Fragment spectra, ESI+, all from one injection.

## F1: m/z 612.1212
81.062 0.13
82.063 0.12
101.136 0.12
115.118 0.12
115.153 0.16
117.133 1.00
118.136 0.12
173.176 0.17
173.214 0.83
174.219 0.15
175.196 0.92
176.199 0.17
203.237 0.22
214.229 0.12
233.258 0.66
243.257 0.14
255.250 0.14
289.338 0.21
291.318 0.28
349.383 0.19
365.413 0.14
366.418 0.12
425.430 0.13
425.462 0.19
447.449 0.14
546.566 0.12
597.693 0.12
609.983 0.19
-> By mass alone: 173.176 C8H21N4+. No confident formula. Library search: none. It comes off at 9.9 min.

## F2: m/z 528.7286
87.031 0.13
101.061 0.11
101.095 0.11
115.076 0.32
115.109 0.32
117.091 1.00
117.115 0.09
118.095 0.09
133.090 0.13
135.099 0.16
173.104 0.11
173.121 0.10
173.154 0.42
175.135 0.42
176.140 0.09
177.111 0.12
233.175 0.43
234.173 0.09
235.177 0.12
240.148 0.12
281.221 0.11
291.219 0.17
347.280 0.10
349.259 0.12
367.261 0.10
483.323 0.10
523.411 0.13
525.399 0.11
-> By mass alone: 117.115 C4H13N4+, 101.061 C5H9O2+. No confident formula. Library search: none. It comes off at 8.0 min.

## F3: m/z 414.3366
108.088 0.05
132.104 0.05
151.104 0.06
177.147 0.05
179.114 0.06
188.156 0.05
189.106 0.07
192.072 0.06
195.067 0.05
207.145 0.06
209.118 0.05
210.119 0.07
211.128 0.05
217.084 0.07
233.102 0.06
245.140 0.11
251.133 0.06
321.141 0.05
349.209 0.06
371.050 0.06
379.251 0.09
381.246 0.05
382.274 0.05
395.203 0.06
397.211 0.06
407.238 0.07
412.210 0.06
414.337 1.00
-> Tentative composition C27H44NO2+. It comes off at 4.0 min.

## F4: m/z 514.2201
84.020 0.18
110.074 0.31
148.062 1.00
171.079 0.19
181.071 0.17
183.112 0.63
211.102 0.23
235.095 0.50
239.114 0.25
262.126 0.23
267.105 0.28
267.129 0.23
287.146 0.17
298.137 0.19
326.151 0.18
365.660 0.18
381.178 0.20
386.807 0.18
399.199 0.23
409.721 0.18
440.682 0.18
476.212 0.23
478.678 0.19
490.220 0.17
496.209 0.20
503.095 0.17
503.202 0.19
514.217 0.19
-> Precursor loses H2O to 496.209. Formula candidates: C23H36N3O8S+ 0.08. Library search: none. It comes off at 1.9 min.

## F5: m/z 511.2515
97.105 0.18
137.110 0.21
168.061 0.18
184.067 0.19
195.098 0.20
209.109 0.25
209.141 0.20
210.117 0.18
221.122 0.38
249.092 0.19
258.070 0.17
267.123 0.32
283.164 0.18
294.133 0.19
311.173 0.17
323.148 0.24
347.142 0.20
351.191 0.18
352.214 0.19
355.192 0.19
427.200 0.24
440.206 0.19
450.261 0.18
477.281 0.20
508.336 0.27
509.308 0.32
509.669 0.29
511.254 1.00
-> Tentative composition C22H35N6O8+. The call may need more than this one scan. It comes off at 4.4 min.
Peak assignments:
  168.061: C3H10N3O5+
  209.109: C14H13N2+
  221.122: C7H17N4O4+
  355.192: C11H27N6O7+
  440.206: C20H30N3O8+ (loss of C2H5N3)
  511.254: precursor

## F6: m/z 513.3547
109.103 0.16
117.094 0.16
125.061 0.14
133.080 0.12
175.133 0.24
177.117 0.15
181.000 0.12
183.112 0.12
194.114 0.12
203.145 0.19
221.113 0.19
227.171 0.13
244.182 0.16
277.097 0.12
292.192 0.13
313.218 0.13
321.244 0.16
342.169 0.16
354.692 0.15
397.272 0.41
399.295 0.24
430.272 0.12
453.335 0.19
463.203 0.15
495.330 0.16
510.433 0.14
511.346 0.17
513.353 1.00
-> Precursor loses C2H4O2 to 453.335. By mass alone: 109.103 C8H13+. No confident formula. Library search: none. It comes off at 6.8 min.

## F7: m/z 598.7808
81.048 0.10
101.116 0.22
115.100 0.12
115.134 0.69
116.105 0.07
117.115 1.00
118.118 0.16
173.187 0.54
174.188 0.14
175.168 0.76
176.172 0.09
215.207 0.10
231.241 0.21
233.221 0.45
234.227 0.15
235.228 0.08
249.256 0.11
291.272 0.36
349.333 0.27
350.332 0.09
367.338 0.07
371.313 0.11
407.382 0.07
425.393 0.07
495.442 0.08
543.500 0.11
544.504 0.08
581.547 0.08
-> By mass alone: 117.115 C4H13N4+. No confident formula. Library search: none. It comes off at 9.4 min.

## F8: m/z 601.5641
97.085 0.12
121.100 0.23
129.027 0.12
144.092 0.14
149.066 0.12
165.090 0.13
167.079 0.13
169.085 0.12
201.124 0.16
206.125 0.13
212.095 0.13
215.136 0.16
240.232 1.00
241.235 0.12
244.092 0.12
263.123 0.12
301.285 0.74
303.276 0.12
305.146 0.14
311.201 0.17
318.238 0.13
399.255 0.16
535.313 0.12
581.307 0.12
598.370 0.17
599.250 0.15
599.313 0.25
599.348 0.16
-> Tentative composition C34H73N4O4+. This ion alone may not settle the call. It comes off at 4.7 min.

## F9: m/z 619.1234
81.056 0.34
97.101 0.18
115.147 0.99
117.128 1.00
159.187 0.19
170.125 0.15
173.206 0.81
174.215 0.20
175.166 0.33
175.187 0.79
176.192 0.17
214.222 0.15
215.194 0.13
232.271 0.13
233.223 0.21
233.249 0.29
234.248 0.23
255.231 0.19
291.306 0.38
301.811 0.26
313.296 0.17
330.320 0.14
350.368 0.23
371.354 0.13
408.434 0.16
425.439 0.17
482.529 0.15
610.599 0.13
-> By mass alone: 159.187 C9H23N2+, 117.128 C7H17O+, 115.147 C8H19+, 97.101 C7H13+. No confident formula. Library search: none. It comes off at 9.7 min.

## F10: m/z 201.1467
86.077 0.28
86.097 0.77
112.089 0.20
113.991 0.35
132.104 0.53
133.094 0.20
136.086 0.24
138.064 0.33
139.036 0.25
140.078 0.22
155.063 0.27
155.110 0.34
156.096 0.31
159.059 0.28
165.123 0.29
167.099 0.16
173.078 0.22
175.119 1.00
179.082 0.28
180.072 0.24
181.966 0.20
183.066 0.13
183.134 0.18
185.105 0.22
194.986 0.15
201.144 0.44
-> By mass alone: 132.104 C6H14NO2+. No confident formula. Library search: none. It comes off at 2.3 min.

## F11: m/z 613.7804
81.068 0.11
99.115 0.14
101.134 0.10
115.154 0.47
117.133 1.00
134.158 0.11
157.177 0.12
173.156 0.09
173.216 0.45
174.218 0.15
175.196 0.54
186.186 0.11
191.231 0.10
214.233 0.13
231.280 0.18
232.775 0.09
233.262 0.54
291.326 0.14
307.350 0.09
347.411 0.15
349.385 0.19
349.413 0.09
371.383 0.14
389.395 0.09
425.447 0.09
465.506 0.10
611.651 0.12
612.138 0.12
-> By mass alone: 101.134 C7H17+, 99.115 C7H15+. No confident formula. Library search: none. It comes off at 9.9 min.

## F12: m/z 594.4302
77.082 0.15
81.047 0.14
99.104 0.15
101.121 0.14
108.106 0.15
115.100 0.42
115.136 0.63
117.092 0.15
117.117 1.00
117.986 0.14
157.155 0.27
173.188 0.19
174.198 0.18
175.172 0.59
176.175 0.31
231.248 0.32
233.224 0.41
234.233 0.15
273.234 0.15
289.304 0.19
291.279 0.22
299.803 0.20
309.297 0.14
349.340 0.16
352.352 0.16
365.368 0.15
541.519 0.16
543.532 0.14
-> By mass alone: 174.198 C9H24N3+, 173.188 C11H25O+. No confident formula. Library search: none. It comes off at 9.5 min.

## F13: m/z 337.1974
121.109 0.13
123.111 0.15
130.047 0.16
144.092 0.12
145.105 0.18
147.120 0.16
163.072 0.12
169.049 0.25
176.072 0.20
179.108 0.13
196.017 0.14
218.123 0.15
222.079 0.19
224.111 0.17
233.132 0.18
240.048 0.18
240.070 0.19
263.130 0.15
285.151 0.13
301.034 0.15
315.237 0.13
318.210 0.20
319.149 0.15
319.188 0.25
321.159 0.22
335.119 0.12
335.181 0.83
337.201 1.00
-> Tentative composition C17H30NaO5+. This ion alone may not settle the call. It comes off at 3.5 min.

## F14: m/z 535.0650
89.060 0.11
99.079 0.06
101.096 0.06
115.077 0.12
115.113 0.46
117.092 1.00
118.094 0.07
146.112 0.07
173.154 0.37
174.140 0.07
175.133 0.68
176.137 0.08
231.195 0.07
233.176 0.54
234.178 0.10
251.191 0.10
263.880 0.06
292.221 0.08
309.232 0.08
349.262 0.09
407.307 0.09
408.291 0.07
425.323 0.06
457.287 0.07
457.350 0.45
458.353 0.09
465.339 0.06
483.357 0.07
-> By mass alone: 115.077 C6H11O2+, 89.060 C4H9O2+. No confident formula. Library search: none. It comes off at 7.2 min.

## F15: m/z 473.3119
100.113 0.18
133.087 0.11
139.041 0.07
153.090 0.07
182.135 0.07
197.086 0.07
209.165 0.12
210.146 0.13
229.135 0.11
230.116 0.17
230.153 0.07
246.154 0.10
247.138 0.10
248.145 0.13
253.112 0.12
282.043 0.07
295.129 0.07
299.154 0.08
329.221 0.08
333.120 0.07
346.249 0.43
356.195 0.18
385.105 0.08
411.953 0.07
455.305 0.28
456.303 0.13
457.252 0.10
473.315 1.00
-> Precursor loses H2O to 455.305. By mass alone: 100.113 C6H14N+. Formula candidates: C26H41N4O4+ 0.20. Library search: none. It comes off at 3.4 min.

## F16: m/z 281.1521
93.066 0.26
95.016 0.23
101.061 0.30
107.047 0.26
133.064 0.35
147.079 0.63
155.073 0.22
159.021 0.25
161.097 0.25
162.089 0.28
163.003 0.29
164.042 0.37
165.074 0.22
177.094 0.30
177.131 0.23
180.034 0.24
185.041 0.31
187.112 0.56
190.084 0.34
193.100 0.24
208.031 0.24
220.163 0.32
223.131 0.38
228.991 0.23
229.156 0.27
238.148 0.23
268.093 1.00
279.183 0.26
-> Precursor loses HNCO to 238.148. No confident formula. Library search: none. It comes off at 3.2 min.

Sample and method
Organism or sample type: Homo sapiens
Mass spectrometer: maXis
Study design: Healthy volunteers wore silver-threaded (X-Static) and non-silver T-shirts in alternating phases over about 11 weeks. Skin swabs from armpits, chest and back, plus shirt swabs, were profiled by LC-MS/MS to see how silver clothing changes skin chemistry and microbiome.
Material: skin swab, chest
Clinical group: healthy
Time: Week 8
Method: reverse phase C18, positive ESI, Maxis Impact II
Dataset: Lululemon clothes study
Keywords: clothes, beauty
